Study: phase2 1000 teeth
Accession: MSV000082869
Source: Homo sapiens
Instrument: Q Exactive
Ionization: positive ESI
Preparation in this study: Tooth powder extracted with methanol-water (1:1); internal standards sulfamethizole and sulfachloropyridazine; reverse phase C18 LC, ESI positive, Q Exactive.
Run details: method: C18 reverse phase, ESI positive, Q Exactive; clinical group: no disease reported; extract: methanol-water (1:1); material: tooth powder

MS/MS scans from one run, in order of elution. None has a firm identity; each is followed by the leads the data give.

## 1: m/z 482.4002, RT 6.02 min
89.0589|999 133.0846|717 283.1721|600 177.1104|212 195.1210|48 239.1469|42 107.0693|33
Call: Ion C25H56NO7+, likely [M+NH4]+ of C25H52O7; structure open. Likely class: Organooxygen compounds.
Possible structures for C25H52O7 [M+NH4]+ (probability): CCCCCCCCCCCCCOCCOCCOCCOCCOCCOCCO, p=0.27; CCCCCCCCCCCC(C)OCCOCCOCCOCCOCCOCCO (in silico), p=0.08; other, p=0.65
Peak assignments: 195.1210 C8H19O5+; 239.1469 C10H23O6+; 283.1721 C12H27O7+ (C13H29N lost)

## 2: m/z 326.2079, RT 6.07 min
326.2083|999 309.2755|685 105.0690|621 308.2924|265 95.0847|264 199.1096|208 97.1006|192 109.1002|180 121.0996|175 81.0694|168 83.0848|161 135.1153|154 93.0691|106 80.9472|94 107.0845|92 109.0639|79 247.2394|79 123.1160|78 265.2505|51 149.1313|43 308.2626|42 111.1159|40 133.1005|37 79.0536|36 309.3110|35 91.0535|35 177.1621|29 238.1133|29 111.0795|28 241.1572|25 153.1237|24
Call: Best ion formula, uncertain: C21H28NO2+.
Peak assignments: 79.0536 C6H7+; 81.0694 C6H9+; 83.0848 C6H11+; 91.0535 C7H7+; 93.0691 C7H9+; 95.0847 C7H11+; 97.1006 C7H13+; 105.0690 C8H9+; 107.0845 C8H11+; 109.0639 C7H9O+; 109.1002 C8H13+; 111.0795 C7H11O+; 111.1159 C8H15+; 121.0996 C9H13+; 123.1160 C9H15+; 133.1005 C10H13+ (C11H15NO2 lost); 135.1153 C10H15+ (C11H13NO2 lost); 149.1313 C11H17+ (C10H11NO2 lost); 177.1621 C13H21+ (C8H7NO2 lost); 199.1096 C14H15O+ (C7H13NO lost); 326.2083 precursor

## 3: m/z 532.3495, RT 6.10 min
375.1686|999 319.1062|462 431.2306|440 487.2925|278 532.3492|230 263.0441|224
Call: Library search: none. Candidate ion formulas, none certain: C31H51NO4P+ (score 0.42, explains 100%). Precursor loses C2H7N to 487.2925.

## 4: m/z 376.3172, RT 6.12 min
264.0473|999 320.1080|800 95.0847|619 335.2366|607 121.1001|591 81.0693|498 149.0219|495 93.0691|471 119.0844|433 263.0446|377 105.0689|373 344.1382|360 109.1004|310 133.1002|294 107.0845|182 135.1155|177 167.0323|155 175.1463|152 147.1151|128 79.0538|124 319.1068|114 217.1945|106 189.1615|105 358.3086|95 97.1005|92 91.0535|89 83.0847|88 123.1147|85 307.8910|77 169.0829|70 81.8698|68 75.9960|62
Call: The ion is C24H42NO2+.
Peak assignments: 79.0538 C6H7+; 81.0693 C6H9+; 83.0847 C6H11+; 91.0535 C7H7+; 93.0691 C7H9+; 95.0847 C7H11+; 97.1005 C7H13+; 105.0689 C8H9+; 107.0845 C8H11+; 109.1004 C8H13+; 119.0844 C9H11+; 121.1001 C9H13+; 133.1002 C10H13+; 135.1155 C10H15+; 147.1151 C11H15+; 175.1463 C13H19+; 189.1615 C14H21+ (C10H21NO2 lost)

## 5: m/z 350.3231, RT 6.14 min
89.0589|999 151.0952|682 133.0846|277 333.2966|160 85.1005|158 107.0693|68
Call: Tentatively 2-[2-(2-tridecoxyethoxy)ethoxy]ethanol, CCCCCCCCCCCCCOCCOCCOCCO or a related isomer (C19H40O4, [M+NH4]+). Likely class: Organooxygen compounds.
Possible structures for C19H40O4 [M+NH4]+ (probability): 2-[2-(2-tridecoxyethoxy)ethoxy]ethanol, CCCCCCCCCCCCCOCCOCCOCCO, p=0.58; other, p=0.42
Peak assignments: 85.1005 C6H13+; 107.0693 C4H11O3+; 151.0952 C6H15O4+ (C13H29N lost); 333.2966 C19H41O4+ (NH3 lost)

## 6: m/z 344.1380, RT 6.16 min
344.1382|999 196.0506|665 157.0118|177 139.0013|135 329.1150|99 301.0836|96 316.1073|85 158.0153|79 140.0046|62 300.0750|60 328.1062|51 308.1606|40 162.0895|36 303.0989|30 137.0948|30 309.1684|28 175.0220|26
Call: Best ion formula, uncertain: C20H23ClNO2+. This ion alone may not settle the call.
Peak assignments: 137.0948 C9H13O+; 162.0895 C10H12NO+ (C10H11ClO lost); 196.0506 C10H11ClNO+ (C10H12O lost); 300.0750 C17H15ClNO2+ (C3H8 lost); 301.0836 C17H16ClNO2+•; 308.1606 C20H22NO2+ (HCl lost); 316.1073 C18H19ClNO2+ (C2H4 lost); 328.1062 C19H19ClNO2+ (CH4 lost); 329.1150 C19H20ClNO2+•; 344.1382 precursor

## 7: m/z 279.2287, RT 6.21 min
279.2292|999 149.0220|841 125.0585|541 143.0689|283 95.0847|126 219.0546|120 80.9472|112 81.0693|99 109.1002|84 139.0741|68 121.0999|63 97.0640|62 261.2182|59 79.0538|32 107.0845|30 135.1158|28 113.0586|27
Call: Best ion formula, uncertain: C18H31O2+.

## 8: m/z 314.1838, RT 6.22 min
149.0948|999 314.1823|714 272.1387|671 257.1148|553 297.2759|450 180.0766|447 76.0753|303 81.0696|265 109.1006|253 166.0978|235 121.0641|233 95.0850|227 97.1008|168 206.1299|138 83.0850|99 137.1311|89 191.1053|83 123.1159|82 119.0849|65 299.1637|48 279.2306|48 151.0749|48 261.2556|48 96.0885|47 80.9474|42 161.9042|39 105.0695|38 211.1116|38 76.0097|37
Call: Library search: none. Formula: undetermined. Small ions: 149.0948 C10H13O+, 137.1311 C10H17+, 123.1159 C9H15+, 121.0641 C8H9O+, 119.0849 C9H11+, 109.1006 C8H13+, 97.1008 C7H13+, 95.0850 C7H11+, 83.0850 C6H11+, 81.0696 C6H9+, 76.0753 C3H10NO+.

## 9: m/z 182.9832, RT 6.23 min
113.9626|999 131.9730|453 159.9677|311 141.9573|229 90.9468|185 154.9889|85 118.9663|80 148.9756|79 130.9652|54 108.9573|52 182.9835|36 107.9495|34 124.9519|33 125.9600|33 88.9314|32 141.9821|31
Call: Reads as inorganic or metal-containing ion.

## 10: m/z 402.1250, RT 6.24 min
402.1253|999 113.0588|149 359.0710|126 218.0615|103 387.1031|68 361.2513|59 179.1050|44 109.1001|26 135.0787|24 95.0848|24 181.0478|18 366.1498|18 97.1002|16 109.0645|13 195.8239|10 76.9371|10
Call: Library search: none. Candidate ion formulas, none certain: C15H26NNaO8P+ (score 0.22, explains 81%). Precursor loses HCl to 366.1498. Small ions: 113.0588 C6H9O2+, 109.1001 C8H13+, 97.1002 C7H13+, 95.0848 C7H11+.

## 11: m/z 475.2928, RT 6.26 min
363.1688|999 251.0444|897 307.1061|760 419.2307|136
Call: Tentatively bis(2,4-ditert-butylphenyl) hydrogen phosphate, CC(C)(C)c1ccc(OP(=O)(O)Oc2ccc(C(C)(C)C)cc2C(C)(C)C)c(C(C)(C)C)c1 (C28H43O4P, [M+H]+). Likely class: Organic phosphoric acids and derivatives.
Possible structures for C28H43O4P [M+H]+ (probability): bis(2,4-ditert-butylphenyl) hydrogen phosphate, CC(C)(C)c1ccc(OP(=O)(O)Oc2ccc(C(C)(C)C)cc2C(C)(C)C)c(C(C)(C)C)c1, p=0.51; other, p=0.49
Peak assignments: 251.0444 C12H12O4P+; 307.1061 C16H20O4P+ (C12H24 lost); 363.1688 C20H28O4P+ (C8H16 lost); 419.2307 C24H36O4P+ (C4H8 lost)

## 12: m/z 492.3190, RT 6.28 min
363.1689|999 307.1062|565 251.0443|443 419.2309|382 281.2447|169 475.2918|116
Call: Tentatively bis(2,4-ditert-butylphenyl) hydrogen phosphate, CC(C)(C)c1ccc(OP(=O)(O)Oc2ccc(C(C)(C)C)cc2C(C)(C)C)c(C(C)(C)C)c1 (C28H43O4P, [M+NH4]+). Likely class: Organic phosphoric acids and derivatives.
Possible structures for C28H43O4P [M+NH4]+ (probability): bis(2,4-ditert-butylphenyl) hydrogen phosphate, CC(C)(C)c1ccc(OP(=O)(O)Oc2ccc(C(C)(C)C)cc2C(C)(C)C)c(C(C)(C)C)c1, p=0.63; bis(2,6-ditert-butylphenyl) hydrogen phosphate, CC(C)(C)c1cccc(C(C)(C)C)c1OP(=O)(O)Oc1c(C(C)(C)C)cccc1C(C)(C)C, p=0.04; bis(3,5-ditert-butylphenyl) hydrogen phosphate, CC(C)(C)c1cc(OP(=O)(O)Oc2cc(C(C)(C)C)cc(C(C)(C)C)c2)cc(C(C)(C)C)c1, p=0.03; other, p=0.30
Peak assignments: 251.0443 C12H12O4P+; 307.1062 C16H20O4P+ (C12H27N lost); 363.1689 C20H28O4P+ (C8H19N lost); 419.2309 C24H36O4P+ (C4H11N lost); 475.2918 C28H44O4P+ (NH3 lost)

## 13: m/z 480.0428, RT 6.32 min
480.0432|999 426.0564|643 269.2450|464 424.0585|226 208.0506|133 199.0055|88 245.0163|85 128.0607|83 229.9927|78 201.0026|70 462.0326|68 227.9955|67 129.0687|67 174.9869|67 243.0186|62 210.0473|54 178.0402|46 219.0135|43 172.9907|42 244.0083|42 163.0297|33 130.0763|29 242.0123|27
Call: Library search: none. Formula: undetermined. Precursor loses H2O to 462.0326. Small ions: 129.0687 C10H9+.

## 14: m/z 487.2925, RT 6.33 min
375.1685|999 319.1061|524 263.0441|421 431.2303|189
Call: Tentatively CC(C)(C)c1cc2c(c(C(C)(C)C)c1)OP(=O)(O)Oc1c(cc(C(C)(C)C)cc1C(C)(C)C)C2 (C29H43O4P, [M+H]+). Likely class: Organic phosphoric acids and derivatives.
Possible structures for C29H43O4P [M+H]+ (probability): CC(C)(C)c1cc2c(c(C(C)(C)C)c1)OP(=O)(O)Oc1c(cc(C(C)(C)C)cc1C(C)(C)C)C2, p=0.54; CC(C)(C)c1ccc2c(C(C)(C)C)c1Cc1c(C(C)(C)C)ccc(c1C(C)(C)C)OP(=O)(O)O2, p=0.04; COP1(=O)Oc2c(cc(C(C)(C)C)cc2C(C)(C)C)-c2cc(C(C)(C)C)cc(C(C)(C)C)c2O1, p=0.04; CC(C)(C)c1cc2c(c(C(C)(C)C)c1)Cc1c(cc(C(C)(C)C)cc1C(C)(C)C)OP(=O)(O)O2, p=0.04; other, p=0.34
Peak assignments: 263.0441 C13H12O4P+; 319.1061 C17H20O4P+ (C12H24 lost); 375.1685 C21H28O4P+ (C8H16 lost); 431.2303 C25H36O4P+ (C4H8 lost)

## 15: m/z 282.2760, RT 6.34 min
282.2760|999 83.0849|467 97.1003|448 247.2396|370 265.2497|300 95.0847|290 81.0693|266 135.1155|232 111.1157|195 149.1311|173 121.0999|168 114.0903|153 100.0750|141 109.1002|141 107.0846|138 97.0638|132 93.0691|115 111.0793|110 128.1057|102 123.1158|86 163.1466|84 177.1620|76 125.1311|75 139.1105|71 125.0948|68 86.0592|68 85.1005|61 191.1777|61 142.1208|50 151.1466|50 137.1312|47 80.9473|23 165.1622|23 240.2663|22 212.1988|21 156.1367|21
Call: Tentatively the lipid FA 18:1 amide (C18H35NO, [M+H]+).
Peak assignments: 81.0693 C6H9+; 83.0849 C6H11+ (C12H25NO lost); 85.1005 C6H13+ (C12H23NO lost); 86.0592 C4H8NO+ (C14H28 lost); 93.0691 C7H9+ (C11H27NO lost); 95.0847 C7H11+ (C11H25NO lost); 97.0638 C6H9O+ (C12H27N lost); 97.1003 C7H13+ (C11H23NO lost); 100.0750 C5H10NO+ (C13H26 lost); 107.0846 C8H11+ (C10H25NO lost); 109.1002 C8H13+ (C10H23NO lost); 111.0793 C7H11O+ (C11H25N lost); 111.1157 C8H15+ (C10H21NO lost); 114.0903 C6H12NO+ (C12H24 lost); 121.0999 C9H13+ (C9H23NO lost); 123.1158 C9H15+ (C9H21NO lost); 125.0948 C8H13O+ (C10H23N lost); 125.1311 C9H17+ (C9H19NO lost); 128.1057 C7H14NO+ (C11H22 lost); 135.1155 C10H15+ (C8H21NO lost); 137.1312 C10H17+ (C8H19NO lost); 139.1105 C9H15O+ (C9H21N lost); 142.1208 C8H16NO+ (C10H20 lost); 149.1311 C11H17+ (C7H19NO lost); 151.1466 C11H19+ (C7H17NO lost); 156.1367 C9H18NO+ (C9H18 lost); 165.1622 C12H21+ (C6H15NO lost); 212.1988 C13H26NO+ (C5H10 lost); 240.2663 C16H34N+ (C2H2O lost); 247.2396 C18H31+ (H2O + NH3 lost); 265.2497 C18H33O+ (NH3 lost); 282.2760 precursor
